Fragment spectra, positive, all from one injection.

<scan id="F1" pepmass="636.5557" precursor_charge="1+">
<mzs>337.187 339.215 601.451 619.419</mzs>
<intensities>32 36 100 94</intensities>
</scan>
Ion formula probably C39H74NO5+. This scan alone may not settle the call. Much of the strong signal is not assigned to this ion. Retention 22.4 min.

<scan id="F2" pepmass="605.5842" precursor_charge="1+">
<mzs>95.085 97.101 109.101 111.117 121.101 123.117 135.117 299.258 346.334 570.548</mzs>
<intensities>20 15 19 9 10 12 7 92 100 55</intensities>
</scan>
Neutral losses: H2O + NH3 to 570.548. By mass alone: 109.101 C8H13+, 97.101 C7H13+, 95.085 C7H11+. Retention 22.5 min.

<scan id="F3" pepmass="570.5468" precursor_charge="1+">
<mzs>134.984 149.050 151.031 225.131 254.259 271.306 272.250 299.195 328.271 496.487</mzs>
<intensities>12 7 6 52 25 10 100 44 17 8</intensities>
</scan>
Ion formula probably C35H72NO4+. This scan alone may not settle the call. Retention 22.5 min.

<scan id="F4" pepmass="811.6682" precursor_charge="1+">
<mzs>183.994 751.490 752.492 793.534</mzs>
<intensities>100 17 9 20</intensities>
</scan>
A weak lead: SM 42:3;O2, C47H91N2O6P, [M+H]+. This scan alone may not settle the call. Estimated probability 0.64. Retention 22.6 min.

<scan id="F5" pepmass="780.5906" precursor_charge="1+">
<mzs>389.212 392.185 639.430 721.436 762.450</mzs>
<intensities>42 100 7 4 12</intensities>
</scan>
Ion formula probably C45H83NO7P+. This scan alone may not settle the call. Retention 22.7 min.

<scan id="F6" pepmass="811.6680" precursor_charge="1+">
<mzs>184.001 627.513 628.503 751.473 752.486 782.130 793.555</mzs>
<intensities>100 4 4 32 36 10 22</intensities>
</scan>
Likely the lipid SM 42:3;O2 (C47H91N2O6P, [M+H]+). This scan alone may not settle the call. Estimated probability 0.76. Retention 22.8 min.

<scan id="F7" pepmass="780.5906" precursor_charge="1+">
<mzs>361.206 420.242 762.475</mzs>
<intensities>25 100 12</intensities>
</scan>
A weak lead: PE 40:3, C45H84NO8P, [M+H-H2O]+. This scan alone may not settle the call. Estimated probability 0.60. Retention 23.0 min.

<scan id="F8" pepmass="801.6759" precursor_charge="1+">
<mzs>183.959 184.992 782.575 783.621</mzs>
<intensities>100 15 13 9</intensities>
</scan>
Ion formula probably C46H92N2O6P+. What was isolated is the M+2 isotope of that ion. Retention 23.0 min.

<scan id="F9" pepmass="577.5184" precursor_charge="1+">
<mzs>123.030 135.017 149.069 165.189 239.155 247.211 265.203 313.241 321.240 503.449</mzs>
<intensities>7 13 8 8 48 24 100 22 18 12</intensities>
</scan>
The ion is C37H69O4+. This scan alone may not settle the call. Much of the strong signal is not assigned to this ion. Retention 23.1 min.

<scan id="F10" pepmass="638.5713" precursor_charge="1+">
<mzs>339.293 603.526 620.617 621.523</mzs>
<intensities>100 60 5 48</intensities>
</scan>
The ion is C39H76NO5+. Retention 23.2 min.

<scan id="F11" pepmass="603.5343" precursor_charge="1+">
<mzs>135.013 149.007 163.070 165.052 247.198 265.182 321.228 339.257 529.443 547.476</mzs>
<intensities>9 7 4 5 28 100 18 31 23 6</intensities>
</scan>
The ion is C39H71O4+. This scan alone may not settle the call. Retention 23.2 min.

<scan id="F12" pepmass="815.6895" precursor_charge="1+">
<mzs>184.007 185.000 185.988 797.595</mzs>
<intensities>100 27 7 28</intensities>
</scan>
Ion formula probably C47H94N2O6P+. What was isolated is the M+2 isotope of that ion. Estimated probability 0.51. Retention 23.3 min.

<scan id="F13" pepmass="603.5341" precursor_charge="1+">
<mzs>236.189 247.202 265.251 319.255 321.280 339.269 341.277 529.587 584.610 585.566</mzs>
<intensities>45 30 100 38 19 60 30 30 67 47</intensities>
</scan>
The ion is C39H71O4+. This scan alone may not settle the call. Much of the strong signal is not assigned to this ion. Retention 23.4 min.

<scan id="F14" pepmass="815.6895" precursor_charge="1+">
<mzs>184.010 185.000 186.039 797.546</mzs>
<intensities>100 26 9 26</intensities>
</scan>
Ion formula probably C47H94N2O6P+. What was isolated is the M+2 isotope of that ion. Retention 23.4 min.

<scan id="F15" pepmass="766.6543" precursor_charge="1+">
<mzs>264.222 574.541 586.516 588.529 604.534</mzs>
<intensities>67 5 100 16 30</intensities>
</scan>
The ion is C46H88NO7+. This scan alone may not settle the call. Retention 23.5 min.

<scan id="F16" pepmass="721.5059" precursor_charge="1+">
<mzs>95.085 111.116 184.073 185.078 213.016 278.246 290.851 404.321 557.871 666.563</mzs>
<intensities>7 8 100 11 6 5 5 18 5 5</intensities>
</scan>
By mass alone: 111.116 C8H15+, 95.085 C7H11+. Retention 23.6 min.

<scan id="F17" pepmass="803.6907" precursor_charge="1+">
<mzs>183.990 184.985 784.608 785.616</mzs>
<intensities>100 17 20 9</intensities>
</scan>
Ion formula probably C46H94N2O6P+. What was isolated is the M+2 isotope of that ion. Retention 23.8 min.

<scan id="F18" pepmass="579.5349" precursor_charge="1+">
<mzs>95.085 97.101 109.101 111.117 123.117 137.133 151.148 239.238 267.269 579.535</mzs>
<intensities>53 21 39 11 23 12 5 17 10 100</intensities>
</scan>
Ion formula probably C37H71O4+. Retention 24.0 min.

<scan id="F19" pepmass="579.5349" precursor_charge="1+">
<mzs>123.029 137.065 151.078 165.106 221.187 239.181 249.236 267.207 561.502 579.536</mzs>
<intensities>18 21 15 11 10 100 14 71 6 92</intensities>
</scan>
The ion is C37H71O4+. This scan alone may not settle the call. Retention 24.0 min.

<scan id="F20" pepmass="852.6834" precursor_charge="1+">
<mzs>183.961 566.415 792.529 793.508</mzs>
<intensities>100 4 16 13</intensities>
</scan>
The ion is C50H95NO7P+. This scan alone may not settle the call. Much of the strong signal is not assigned to this ion. Retention 24.2 min.

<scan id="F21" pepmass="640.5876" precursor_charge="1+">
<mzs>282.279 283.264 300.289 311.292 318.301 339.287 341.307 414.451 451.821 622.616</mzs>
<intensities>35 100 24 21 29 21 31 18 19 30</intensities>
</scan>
Ion formula probably C39H78NO5+. Retention 24.2 min.

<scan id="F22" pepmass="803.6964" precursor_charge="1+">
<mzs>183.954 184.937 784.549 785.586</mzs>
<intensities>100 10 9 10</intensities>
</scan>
Ion formula probably C46H96N2O6P+. This scan alone may not settle the call. Much of the strong signal is not assigned to this ion. Retention 24.2 min.

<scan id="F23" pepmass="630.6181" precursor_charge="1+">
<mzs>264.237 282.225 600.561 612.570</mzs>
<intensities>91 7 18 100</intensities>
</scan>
The ion is C42H80NO2+. This scan alone may not settle the call. Much of the strong signal is not assigned to this ion. Retention 24.3 min.

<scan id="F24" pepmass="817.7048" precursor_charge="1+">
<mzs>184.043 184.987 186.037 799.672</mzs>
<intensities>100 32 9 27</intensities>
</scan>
Ion formula probably C47H96N2O6P+. What was isolated is the M+2 isotope of that ion. Estimated probability 0.55. Retention 24.3 min.

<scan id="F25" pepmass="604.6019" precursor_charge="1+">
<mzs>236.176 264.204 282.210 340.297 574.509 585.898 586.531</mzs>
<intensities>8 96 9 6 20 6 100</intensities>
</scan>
Ion formula probably C40H78NO2+. This scan alone may not settle the call. Much of the strong signal is not assigned to this ion. Retention 24.4 min.

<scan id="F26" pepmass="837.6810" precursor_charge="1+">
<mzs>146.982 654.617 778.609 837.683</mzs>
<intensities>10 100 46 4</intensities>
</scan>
Neutral losses: C3H9N to 778.609. Likely the lipid SM 42:1;O2 (C47H95N2O6P, [M+Na]+). Estimated probability 0.83. Retention 24.4 min.

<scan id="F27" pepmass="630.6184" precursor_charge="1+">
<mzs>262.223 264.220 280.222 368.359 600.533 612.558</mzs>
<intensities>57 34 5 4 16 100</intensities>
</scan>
Likely inorganic or metal-containing ion. Estimated probability 0.80. Retention 24.4 min.

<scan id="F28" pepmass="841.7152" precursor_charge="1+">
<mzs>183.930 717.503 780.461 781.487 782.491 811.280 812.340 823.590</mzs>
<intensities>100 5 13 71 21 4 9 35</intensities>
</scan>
The ion is C49H98N2O6P+. This scan alone may not settle the call. Much of the strong signal is not assigned to this ion. Retention 24.5 min.

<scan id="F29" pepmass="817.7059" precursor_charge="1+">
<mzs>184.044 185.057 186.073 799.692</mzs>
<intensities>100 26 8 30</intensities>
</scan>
A weak lead: SM 42:1;O2, C47H95N2O6P, [M+H]+. What was isolated is the M+2 isotope of that ion. Estimated probability 0.57. Retention 24.5 min.

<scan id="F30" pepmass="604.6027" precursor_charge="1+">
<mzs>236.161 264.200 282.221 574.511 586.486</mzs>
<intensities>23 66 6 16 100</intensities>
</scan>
The ion is C40H78NO2+. This scan alone may not settle the call. Much of the strong signal is not assigned to this ion. Retention 24.5 min.

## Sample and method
Mass spectrometer: LTQ Velos ETD
Study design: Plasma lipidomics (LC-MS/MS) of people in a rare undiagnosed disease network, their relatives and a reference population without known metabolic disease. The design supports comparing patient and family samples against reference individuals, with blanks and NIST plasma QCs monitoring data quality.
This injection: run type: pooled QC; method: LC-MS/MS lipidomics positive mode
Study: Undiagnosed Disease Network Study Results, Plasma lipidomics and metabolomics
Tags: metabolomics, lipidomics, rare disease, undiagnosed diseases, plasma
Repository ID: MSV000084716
